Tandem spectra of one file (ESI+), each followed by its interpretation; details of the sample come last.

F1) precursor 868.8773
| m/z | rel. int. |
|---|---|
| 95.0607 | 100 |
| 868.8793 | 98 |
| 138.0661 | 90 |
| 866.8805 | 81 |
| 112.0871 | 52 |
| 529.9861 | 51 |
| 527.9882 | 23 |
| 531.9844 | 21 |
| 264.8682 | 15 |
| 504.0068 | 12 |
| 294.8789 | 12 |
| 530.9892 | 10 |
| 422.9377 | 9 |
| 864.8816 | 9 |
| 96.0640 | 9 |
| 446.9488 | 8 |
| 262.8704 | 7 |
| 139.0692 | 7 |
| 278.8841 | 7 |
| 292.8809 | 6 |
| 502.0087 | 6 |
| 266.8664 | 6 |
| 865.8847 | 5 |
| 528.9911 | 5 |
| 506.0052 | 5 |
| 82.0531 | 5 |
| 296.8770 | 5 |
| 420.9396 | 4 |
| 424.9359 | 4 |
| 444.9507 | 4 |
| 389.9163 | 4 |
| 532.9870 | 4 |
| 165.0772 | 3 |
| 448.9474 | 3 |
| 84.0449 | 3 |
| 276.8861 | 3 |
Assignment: Small ions: 138.0661 C6H8N3O+, 112.0871 C5H10N3+, 95.0607 C5H7N2+. It comes off at 7.3 min.

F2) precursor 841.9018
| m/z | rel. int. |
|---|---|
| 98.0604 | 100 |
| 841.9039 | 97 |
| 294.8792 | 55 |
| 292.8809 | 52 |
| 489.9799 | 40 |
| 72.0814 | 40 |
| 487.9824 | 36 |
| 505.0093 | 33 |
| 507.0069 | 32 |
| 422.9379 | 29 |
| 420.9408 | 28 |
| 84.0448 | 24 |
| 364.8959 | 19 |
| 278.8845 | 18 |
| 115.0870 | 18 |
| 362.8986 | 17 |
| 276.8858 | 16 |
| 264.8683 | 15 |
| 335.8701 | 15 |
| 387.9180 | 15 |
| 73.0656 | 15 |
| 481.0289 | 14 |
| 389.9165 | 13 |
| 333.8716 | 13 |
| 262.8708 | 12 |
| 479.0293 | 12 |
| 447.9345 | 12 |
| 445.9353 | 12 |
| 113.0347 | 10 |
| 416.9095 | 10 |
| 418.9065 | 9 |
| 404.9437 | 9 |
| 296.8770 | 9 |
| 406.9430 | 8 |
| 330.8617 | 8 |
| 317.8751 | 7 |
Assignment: Small ions: 115.0870 C5H11N2O+, 113.0347 C4H5N2O2+, 98.0604 C5H8NO+, 84.0448 C4H6NO+, 73.0656 C4H9O+, 72.0814 C4H10N+. It comes off at 7.3 min.

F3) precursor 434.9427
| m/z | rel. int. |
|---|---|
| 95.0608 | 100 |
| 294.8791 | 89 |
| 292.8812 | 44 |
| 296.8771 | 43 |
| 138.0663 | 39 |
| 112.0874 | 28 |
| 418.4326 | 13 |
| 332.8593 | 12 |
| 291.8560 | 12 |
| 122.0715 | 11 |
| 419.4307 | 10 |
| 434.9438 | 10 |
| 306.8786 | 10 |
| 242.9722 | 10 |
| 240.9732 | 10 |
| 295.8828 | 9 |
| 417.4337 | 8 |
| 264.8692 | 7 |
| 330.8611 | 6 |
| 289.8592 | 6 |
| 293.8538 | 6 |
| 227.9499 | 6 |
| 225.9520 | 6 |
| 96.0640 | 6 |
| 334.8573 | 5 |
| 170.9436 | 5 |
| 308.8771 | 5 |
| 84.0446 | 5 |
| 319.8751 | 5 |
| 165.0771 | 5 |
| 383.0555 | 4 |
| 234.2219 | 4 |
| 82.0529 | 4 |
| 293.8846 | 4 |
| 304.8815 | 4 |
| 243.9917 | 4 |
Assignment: Likely inorganic or metal-containing ion. Estimated probability 0.80. It comes off at 7.3 min.

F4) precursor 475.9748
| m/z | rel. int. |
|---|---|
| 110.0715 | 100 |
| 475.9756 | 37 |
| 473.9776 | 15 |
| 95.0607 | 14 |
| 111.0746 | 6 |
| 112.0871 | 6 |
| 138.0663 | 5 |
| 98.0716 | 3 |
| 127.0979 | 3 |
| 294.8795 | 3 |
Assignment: Small ions: 138.0663 C6H8N3O+, 112.0871 C5H10N3+, 110.0715 C5H8N3+, 95.0607 C5H7N2+. It comes off at 7.4 min.

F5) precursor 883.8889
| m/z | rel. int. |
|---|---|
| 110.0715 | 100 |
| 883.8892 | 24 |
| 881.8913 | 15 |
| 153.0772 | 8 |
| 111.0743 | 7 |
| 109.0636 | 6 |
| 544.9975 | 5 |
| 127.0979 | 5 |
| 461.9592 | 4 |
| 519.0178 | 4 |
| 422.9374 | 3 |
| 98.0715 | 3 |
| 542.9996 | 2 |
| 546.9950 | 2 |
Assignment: Small ions: 127.0979 C5H11N4+, 110.0715 C5H8N3+. It comes off at 7.5 min.

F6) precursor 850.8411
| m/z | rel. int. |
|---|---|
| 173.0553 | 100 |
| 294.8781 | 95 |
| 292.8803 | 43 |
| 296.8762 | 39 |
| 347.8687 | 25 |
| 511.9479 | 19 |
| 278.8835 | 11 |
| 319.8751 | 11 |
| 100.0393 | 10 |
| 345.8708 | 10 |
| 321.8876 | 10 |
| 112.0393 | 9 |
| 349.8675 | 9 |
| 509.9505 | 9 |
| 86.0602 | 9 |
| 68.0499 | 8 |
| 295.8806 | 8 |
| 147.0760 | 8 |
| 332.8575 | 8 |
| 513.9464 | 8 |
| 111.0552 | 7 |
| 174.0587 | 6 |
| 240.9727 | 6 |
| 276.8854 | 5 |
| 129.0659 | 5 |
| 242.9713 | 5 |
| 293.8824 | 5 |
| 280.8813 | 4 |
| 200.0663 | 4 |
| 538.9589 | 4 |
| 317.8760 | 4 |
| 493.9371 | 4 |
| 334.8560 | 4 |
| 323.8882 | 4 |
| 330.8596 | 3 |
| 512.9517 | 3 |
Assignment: Small ions: 173.0553 C6H9N2O4+, 129.0659 C5H9N2O2+, 112.0393 C5H6NO2+, 111.0552 C5H7N2O+, 100.0393 C4H6NO2+, 86.0602 C4H8NO+, 68.0499 C4H6N+. It comes off at 7.6 min.

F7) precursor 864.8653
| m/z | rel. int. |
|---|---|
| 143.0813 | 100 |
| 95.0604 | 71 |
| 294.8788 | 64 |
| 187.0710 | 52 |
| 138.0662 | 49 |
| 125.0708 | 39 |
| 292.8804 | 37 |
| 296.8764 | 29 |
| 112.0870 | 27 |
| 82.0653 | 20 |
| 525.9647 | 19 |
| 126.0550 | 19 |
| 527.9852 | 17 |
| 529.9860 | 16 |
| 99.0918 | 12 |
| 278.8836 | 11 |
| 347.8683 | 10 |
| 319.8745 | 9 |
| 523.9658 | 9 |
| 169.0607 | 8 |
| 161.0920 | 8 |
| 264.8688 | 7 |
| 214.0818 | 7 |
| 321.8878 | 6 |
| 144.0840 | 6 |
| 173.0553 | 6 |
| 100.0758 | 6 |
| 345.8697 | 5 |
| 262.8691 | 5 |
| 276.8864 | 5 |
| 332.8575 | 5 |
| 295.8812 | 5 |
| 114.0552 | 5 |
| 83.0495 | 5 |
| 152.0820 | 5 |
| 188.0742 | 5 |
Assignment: Small ions: 169.0607 C7H9N2O3+, 161.0920 C6H13N2O3+, 143.0813 C6H11N2O2+, 138.0662 C6H8N3O+, 112.0870 C5H10N3+, 99.0918 C5H11N2+, 95.0604 C5H7N2+, 82.0653 C5H8N+. It comes off at 7.6 min.

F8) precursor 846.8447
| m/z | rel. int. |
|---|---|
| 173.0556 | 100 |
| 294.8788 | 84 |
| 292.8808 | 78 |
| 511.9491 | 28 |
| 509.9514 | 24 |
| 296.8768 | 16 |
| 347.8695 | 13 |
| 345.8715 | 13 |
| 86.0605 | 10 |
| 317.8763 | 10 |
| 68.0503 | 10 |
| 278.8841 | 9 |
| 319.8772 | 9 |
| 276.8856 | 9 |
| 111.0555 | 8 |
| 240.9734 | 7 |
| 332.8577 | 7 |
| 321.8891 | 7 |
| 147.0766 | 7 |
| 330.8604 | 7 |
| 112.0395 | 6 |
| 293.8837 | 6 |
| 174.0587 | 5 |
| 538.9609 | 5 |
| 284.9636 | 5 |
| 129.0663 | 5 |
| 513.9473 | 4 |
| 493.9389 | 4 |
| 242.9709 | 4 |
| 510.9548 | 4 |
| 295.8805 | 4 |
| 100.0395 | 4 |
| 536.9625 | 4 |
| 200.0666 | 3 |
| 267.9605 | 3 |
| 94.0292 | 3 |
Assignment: Small ions: 173.0556 C6H9N2O4+, 147.0766 C5H11N2O3+, 112.0395 C5H6NO2+, 111.0555 C5H7N2O+, 86.0605 C4H8NO+, 68.0503 C4H6N+. It comes off at 7.7 min.

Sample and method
Organism: Verongula (sponge)
Preparation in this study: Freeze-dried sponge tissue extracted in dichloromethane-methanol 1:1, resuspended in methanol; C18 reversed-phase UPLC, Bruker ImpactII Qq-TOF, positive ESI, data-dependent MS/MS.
Material: frozen sponge tissue
Method: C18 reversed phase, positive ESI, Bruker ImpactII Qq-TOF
Extract: dichloromethane-methanol (1:1)
Setting: Florida Keys
Title: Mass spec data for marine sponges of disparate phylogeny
Keywords: Marine sponge, Natural products
